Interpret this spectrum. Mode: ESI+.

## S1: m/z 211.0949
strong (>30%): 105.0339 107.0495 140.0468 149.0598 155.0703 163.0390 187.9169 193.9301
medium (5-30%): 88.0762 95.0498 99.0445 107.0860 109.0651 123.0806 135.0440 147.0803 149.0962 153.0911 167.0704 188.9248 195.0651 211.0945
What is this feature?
Ion formula probably C9H16NaO4+. This spectrum alone may not be enough to confirm it. Retention 2.1 min.

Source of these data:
Organism or sample type: Homo sapiens
Mass spectrometer: Q Exactive
Study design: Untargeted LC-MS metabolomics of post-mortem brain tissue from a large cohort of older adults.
Material: brain tissue
Data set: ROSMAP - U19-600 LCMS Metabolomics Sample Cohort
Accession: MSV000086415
